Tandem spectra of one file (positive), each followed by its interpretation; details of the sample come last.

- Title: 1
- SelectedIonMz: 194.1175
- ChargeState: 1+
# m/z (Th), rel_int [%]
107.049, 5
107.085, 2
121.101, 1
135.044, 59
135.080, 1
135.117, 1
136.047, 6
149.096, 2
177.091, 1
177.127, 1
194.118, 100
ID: Unassigned. Retention 7.6 min.

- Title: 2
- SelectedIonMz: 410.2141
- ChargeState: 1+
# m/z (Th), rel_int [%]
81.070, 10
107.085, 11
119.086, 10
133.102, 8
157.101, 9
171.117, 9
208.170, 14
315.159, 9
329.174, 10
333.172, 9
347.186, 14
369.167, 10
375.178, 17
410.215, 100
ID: By mass alone: 171.117 C13H15+, 157.101 C12H13+, 133.102 C10H13+, 119.086 C9H11+, 107.085 C8H11+, 81.070 C6H9+. Retention 7.6 min.

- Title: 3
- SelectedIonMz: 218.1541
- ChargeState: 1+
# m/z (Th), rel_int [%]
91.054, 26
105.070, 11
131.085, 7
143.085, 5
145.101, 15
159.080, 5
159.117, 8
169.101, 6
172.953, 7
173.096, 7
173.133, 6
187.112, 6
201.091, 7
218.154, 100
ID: By mass alone: 173.133 C13H17+, 159.117 C12H15+, 145.101 C11H13+, 143.085 C11H11+, 131.085 C10H11+, 105.070 C8H9+, 91.054 C7H7+. Commonly read as 91.054 (benzyl or tropylium), though other structures fit. Retention 7.6 min.

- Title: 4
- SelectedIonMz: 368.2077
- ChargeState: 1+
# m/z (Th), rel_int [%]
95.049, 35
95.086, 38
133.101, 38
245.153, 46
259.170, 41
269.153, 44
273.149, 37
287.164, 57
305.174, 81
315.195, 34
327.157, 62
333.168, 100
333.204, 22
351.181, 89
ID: By mass alone: 133.101 C10H13+, 95.086 C7H11+. Retention 7.6 min.

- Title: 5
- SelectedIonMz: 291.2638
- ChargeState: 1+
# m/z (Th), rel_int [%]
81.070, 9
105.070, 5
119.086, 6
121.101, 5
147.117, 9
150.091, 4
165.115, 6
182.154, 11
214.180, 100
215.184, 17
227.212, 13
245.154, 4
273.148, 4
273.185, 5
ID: By mass alone: 81.070 C6H9+. Retention 7.7 min.

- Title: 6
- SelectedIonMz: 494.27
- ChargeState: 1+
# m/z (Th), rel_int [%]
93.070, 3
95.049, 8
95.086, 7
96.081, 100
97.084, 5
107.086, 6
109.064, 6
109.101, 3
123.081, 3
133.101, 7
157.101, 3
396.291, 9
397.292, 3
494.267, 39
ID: By mass alone: 133.101 C10H13+, 107.086 C8H11+, 96.081 C6H10N+, 95.086 C7H11+. Retention 7.7 min.

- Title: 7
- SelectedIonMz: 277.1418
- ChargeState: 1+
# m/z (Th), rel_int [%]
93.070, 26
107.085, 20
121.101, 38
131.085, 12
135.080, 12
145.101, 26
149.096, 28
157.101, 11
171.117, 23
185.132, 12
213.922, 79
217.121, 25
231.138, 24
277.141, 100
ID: By mass alone: 171.117 C13H15+, 157.101 C12H13+, 149.096 C10H13O+, 145.101 C11H13+, 131.085 C10H11+, 121.101 C9H13+, 107.085 C8H11+, 93.070 C7H9+. Retention 7.8 min.

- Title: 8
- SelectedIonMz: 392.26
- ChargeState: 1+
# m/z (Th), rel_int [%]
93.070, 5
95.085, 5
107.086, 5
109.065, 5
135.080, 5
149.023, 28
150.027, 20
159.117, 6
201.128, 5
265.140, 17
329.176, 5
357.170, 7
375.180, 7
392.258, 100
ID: By mass alone: 159.117 C12H15+, 107.086 C8H11+, 95.085 C7H11+, 93.070 C7H9+. Retention 7.8 min.

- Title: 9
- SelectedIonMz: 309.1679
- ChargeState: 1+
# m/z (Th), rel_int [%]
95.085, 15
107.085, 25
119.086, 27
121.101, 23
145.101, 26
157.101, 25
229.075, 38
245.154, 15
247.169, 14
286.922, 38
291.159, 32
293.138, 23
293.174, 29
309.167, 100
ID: By mass alone: 157.101 C12H13+, 145.101 C11H13+, 121.101 C9H13+, 119.086 C9H11+, 107.085 C8H11+, 95.085 C7H11+. Retention 7.8 min.

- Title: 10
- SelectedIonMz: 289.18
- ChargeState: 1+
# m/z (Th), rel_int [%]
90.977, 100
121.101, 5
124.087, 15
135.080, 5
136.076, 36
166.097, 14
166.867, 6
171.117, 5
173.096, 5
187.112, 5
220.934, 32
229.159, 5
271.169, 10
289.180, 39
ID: By mass alone: 171.117 C13H15+, 124.087 C6H10N3+. Retention 7.8 min.

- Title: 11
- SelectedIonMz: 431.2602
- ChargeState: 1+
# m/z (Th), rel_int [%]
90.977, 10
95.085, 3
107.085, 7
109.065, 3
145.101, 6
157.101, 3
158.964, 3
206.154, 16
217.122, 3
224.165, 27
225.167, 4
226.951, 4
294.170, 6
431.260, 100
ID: By mass alone: 157.101 C12H13+, 145.101 C11H13+, 107.085 C8H11+, 95.085 C7H11+. Retention 8.0 min.

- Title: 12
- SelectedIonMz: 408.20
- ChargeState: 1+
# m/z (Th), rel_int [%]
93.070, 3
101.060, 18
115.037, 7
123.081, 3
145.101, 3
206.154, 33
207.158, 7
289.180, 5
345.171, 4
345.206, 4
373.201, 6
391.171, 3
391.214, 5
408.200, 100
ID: By mass alone: 145.101 C11H13+, 93.070 C7H9+. Retention 8.0 min.

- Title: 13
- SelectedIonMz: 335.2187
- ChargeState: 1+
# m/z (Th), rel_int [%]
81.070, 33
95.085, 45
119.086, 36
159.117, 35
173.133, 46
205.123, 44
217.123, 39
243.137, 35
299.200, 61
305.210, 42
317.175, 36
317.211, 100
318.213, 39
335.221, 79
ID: By mass alone: 119.086 C9H11+, 95.085 C7H11+, 81.070 C6H9+. Retention 8.0 min.

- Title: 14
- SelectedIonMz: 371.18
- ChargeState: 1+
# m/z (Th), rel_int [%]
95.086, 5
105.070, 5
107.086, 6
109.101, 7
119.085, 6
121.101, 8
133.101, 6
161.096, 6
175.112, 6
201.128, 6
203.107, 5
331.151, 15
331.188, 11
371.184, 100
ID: By mass alone: 133.101 C10H13+, 121.101 C9H13+, 119.085 C9H11+, 109.101 C8H13+, 107.086 C8H11+, 105.070 C8H9+, 95.086 C7H11+. Retention 8.0 min.

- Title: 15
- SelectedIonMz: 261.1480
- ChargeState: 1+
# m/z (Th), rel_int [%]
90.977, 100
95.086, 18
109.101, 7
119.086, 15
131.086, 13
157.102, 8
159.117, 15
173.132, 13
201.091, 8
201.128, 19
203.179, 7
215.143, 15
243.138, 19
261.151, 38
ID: By mass alone: 173.132 C13H17+, 159.117 C12H15+, 157.102 C12H13+, 131.086 C10H11+, 119.086 C9H11+, 109.101 C8H13+, 95.086 C7H11+. Retention 8.1 min.

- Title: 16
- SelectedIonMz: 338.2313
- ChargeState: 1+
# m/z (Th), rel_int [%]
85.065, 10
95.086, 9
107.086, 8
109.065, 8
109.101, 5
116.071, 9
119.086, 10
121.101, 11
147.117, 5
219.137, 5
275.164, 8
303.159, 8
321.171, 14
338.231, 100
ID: By mass alone: 147.117 C11H15+, 121.101 C9H13+, 119.086 C9H11+, 116.071 C5H10NO2+, 109.101 C8H13+, 107.086 C8H11+, 95.086 C7H11+. Retention 8.1 min.

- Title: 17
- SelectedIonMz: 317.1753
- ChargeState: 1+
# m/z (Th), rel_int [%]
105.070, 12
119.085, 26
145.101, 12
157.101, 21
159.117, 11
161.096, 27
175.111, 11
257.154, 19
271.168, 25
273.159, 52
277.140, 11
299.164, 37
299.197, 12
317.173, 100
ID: By mass alone: 159.117 C12H15+, 157.101 C12H13+, 145.101 C11H13+, 119.085 C9H11+, 105.070 C8H9+. Retention 8.2 min.

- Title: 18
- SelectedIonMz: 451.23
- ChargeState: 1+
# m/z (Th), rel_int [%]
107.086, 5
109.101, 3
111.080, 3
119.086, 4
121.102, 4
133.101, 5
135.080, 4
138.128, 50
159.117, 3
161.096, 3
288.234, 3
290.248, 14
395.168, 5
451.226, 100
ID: By mass alone: 159.117 C12H15+, 138.128 C9H16N+, 133.101 C10H13+, 121.102 C9H13+, 119.086 C9H11+, 109.101 C8H13+, 107.086 C8H11+. Retention 8.2 min.

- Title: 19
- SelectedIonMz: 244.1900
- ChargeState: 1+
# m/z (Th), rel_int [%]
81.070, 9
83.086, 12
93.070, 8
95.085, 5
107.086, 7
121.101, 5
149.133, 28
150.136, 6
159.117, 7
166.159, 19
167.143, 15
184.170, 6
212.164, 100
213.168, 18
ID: By mass alone: 166.159 C11H20N+, 95.085 C7H11+, 83.086 C6H11+, 81.070 C6H9+. Retention 8.3 min.

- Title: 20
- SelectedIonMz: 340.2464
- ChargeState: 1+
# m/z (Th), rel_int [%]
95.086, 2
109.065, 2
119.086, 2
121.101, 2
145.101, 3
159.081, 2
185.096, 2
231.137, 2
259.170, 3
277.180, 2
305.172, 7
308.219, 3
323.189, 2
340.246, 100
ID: By mass alone: 121.101 C9H13+, 119.086 C9H11+, 95.086 C7H11+. Retention 8.3 min.

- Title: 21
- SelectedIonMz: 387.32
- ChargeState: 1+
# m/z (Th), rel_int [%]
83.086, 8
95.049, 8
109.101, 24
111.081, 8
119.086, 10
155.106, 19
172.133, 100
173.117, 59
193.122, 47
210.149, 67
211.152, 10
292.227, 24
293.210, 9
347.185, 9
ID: By mass alone: 119.086 C9H11+, 109.101 C8H13+, 95.049 C6H7O+, 83.086 C6H11+. Retention 8.4 min.

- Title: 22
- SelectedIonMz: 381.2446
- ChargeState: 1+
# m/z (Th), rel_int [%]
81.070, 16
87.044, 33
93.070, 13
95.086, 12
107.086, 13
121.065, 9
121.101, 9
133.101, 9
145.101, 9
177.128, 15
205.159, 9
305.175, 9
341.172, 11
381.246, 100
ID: By mass alone: 145.101 C11H13+, 133.101 C10H13+, 121.101 C9H13+, 107.086 C8H11+, 95.086 C7H11+, 93.070 C7H9+, 87.044 C4H7O2+, 81.070 C6H9+. Retention 8.5 min.

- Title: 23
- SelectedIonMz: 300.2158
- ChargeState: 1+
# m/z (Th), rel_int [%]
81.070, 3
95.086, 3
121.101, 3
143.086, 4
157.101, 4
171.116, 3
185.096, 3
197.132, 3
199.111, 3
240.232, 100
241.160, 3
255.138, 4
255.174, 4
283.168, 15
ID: Unknown. Retention 8.5 min.

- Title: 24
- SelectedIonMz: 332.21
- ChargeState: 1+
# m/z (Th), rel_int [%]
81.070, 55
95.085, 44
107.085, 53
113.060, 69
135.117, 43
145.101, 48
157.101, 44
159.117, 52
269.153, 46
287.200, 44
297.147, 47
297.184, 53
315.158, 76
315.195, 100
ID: By mass alone: 159.117 C12H15+, 157.101 C12H13+, 145.101 C11H13+, 135.117 C10H15+, 107.085 C8H11+, 95.085 C7H11+, 81.070 C6H9+. Retention 8.6 min.

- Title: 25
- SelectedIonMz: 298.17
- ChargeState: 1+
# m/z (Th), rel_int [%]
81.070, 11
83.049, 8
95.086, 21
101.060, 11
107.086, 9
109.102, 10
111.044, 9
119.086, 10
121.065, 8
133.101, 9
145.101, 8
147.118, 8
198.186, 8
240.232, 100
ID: By mass alone: 147.118 C11H15+, 119.086 C9H11+, 109.102 C8H13+, 107.086 C8H11+, 95.086 C7H11+, 83.049 C5H7O+, 81.070 C6H9+. Retention 8.6 min.

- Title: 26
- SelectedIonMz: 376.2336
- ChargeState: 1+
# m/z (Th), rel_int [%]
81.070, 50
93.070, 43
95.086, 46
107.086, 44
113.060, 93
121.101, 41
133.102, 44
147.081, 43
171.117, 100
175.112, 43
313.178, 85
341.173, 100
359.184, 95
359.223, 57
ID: By mass alone: 171.117 C13H15+, 133.102 C10H13+, 121.101 C9H13+, 107.086 C8H11+, 95.086 C7H11+, 93.070 C7H9+, 81.070 C6H9+. Retention 8.6 min.

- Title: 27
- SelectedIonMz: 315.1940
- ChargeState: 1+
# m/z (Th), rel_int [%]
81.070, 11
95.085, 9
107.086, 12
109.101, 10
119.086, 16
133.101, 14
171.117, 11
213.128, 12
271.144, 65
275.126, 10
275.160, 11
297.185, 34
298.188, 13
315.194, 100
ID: By mass alone: 133.101 C10H13+, 119.086 C9H11+, 109.101 C8H13+, 107.086 C8H11+, 95.085 C7H11+, 81.070 C6H9+. Retention 8.6 min.

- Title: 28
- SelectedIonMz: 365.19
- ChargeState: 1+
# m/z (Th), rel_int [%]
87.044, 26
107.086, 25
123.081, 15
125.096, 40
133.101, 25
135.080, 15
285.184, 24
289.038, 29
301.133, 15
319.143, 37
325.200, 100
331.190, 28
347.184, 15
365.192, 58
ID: By mass alone: 133.101 C10H13+, 107.086 C8H11+, 87.044 C4H7O2+. Retention 8.6 min.

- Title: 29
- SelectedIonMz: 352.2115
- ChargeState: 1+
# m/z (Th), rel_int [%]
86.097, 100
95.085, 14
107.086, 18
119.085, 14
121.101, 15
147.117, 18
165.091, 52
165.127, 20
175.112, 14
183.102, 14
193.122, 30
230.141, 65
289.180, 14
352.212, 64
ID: By mass alone: 147.117 C11H15+, 121.101 C9H13+, 119.085 C9H11+, 107.086 C8H11+, 95.085 C7H11+, 86.097 C5H12N+. Commonly read as 86.097 (leucine or isoleucine immonium), though other structures fit. Retention 8.7 min.

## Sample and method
Source given for the study: environmental samples
Acquired on: Q Exactive
Preparation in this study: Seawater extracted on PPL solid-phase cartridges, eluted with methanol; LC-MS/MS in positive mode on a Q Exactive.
Material: seawater dissolved organic matter
Method: positive mode
Extract: PPL solid-phase extraction
Dataset: Marine DOM Hawaii K-Bay Survey
